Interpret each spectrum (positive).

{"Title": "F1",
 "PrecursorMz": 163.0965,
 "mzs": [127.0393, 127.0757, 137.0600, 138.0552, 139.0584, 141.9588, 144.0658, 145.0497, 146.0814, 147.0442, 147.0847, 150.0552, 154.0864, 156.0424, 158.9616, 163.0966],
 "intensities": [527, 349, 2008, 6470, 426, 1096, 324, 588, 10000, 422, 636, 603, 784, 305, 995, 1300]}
Composition C7H15O4+; not identified further. A better scan would help confirm this. Much of the strong signal is not assigned to this ion.

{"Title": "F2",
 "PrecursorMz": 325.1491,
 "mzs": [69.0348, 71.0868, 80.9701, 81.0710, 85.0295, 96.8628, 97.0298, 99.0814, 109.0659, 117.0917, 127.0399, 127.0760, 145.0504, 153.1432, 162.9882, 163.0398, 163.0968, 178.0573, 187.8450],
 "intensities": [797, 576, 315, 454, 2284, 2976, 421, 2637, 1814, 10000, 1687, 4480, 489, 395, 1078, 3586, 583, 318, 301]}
Likely formula C13H24O9 ([M+H]+, ion C13H25O9+). Estimated probability 0.89.

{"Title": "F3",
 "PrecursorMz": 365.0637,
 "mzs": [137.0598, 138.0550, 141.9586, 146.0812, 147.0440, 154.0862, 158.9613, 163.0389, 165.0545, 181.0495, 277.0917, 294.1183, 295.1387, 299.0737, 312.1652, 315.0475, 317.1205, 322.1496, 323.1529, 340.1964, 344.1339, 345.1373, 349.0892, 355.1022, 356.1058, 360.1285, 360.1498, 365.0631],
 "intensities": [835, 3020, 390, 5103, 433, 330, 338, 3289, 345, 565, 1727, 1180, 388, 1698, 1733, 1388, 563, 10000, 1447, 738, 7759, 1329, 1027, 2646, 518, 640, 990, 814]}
Composition C15H18KO8+; not identified further. Another ion of the same compound would help confirm this. Much of the strong signal is not assigned to this ion.

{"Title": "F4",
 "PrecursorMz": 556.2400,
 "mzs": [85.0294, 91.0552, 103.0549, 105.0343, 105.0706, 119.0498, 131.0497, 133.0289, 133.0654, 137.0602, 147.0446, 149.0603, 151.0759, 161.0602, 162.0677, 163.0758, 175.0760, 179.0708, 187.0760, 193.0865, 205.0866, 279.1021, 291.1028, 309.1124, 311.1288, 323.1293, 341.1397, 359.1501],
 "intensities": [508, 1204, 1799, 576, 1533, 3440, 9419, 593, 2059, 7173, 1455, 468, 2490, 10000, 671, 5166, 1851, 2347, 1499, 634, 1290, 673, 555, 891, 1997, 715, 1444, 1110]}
[M+NH4]+ of C26H34O12; a weak lead is COc1cc(C(OC2OC(CO)C(O)C(O)C2O)C(CO)Oc2ccc(C=CCO)cc2OC)ccc1O or something close to it. Estimated probability 0.53.
Candidates for C26H34O12 [M+NH4]+, with the chance of each: Citrusin A, COc1cc(C=CCO)ccc1OC(CO)C(O)c1ccc(OC2OC(CO)C(O)C(O)C2O)c(OC)c1 0.30; COc1ccc(C(OC2OC(CO)C(O)C(O)C2O)C(CO)Oc2ccc(C=CCO)cc2OC)cc1O 0.13; COc1cc(C(OC2OC(CO)C(O)C(O)C2O)C(CO)Oc2ccc(C=CCO)cc2OC)ccc1O 0.11; COc1cc(C(O)C(CO)Oc2ccc(C=CCOC3OC(CO)C(O)C(O)C3O)cc2OC)ccc1O 0.07; COc1cc(C(O)C(COC2OC(CO)C(O)C(O)C2O)Oc2ccc(C=CCO)cc2OC)ccc1O 0.07; none of these 0.32

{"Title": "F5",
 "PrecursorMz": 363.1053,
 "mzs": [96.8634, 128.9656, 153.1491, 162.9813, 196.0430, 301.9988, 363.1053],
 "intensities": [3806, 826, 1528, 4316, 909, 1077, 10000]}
Composition C13H24KO9+; not identified further. Another ion of the same compound would help confirm this. Much of the strong signal is not assigned to this ion.

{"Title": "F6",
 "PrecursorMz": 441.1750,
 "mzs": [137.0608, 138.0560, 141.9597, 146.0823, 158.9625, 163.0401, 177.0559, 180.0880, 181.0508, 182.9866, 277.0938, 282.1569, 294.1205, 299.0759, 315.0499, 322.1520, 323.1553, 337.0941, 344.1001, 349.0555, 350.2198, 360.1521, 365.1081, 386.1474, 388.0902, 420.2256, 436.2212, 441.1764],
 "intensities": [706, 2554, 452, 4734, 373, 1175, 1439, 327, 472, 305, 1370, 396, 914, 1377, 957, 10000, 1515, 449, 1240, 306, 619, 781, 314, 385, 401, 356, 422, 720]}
Low-mass fragments fit 146.0823 C6H12NO3+, 138.0560 C7H8NO2+, 137.0608 C8H9O2+. No formula scored well. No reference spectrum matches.

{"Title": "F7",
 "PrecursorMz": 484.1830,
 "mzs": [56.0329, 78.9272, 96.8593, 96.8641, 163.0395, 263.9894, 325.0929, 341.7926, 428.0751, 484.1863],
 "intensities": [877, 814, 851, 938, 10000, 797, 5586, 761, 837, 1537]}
Ranked ion formulas (unconfirmed): C22H30NO11+ 0.08. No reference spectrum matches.

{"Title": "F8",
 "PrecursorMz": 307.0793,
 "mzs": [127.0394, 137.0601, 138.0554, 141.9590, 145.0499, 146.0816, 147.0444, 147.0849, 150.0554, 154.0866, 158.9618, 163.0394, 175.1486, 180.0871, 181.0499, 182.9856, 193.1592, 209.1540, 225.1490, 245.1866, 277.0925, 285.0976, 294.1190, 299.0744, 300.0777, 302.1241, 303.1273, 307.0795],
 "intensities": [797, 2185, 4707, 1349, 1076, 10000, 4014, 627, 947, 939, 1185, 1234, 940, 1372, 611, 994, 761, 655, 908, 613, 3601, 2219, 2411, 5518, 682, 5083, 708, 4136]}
Tentative composition C13H16NaO7+. A better scan would help confirm this. Much of the strong signal is not assigned to this ion.
